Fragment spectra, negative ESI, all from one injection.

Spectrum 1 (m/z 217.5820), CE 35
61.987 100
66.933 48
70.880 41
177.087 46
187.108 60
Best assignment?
Likely inorganic or metal-containing ion. Confidence 0.65. Retention 328 s.

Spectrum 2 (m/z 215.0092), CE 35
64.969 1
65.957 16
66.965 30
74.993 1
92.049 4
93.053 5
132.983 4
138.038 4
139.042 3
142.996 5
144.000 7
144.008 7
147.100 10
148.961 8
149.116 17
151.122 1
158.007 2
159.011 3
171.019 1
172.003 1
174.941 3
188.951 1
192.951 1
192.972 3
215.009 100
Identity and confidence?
Tentative composition C10H3N2O4-. This spectrum alone may not be enough to confirm it. The spectrum may be mixed. Retention 509 s.

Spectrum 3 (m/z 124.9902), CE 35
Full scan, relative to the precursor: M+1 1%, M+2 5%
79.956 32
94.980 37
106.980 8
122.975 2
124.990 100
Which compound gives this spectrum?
Likely inorganic or metal-containing ion. Confidence 0.80. Retention 495 s.

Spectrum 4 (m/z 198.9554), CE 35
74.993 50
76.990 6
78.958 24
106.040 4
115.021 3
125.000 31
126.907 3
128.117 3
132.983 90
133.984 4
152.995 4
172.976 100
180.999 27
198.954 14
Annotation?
Likely inorganic or metal-containing ion. Confidence 0.80. The spectrum may be mixed. Retention 438 s.

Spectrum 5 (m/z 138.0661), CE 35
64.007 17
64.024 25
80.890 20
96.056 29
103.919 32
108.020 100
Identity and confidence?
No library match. Formula: undetermined. Precursor loses C2H2O to 96.056. Fragments with one fitting formula: 108.020 C4H2N3O-. Retention 318 s.

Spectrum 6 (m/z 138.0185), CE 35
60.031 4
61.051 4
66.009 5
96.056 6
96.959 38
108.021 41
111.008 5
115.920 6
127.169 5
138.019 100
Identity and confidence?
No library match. Formula: undetermined. Precursor loses HCN to 111.008. Fragments with one fitting formula: 108.021 C4H2N3O-. Retention 137 s.

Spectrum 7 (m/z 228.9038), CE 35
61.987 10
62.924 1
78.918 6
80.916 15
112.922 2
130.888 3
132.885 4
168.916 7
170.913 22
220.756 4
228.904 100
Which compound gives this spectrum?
Likely inorganic or metal-containing ion. Confidence 0.65. Retention 591 s.

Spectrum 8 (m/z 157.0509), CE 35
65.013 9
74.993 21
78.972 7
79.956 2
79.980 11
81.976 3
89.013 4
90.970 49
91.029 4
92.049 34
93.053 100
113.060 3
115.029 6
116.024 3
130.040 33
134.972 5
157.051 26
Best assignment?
Tentative composition C7H9O4-. This spectrum alone may not be enough to confirm it. The spectrum may be mixed. Retention 271 s.

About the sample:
Acquired on: Q Exactive
Study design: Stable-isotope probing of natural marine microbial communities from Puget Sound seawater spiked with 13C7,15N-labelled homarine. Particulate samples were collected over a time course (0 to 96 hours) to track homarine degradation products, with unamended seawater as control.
Sample: latitude and longitude as deposited: 48.15 N, 123.01 W; setting: Puget Sound seawater, 8 m depth, summer; treatment: 13C7,15N-labelled homarine; method: HILIC negative mode DDA; material: marine particulate matter on filter; dose: 90 nM; time: 0 hours
Data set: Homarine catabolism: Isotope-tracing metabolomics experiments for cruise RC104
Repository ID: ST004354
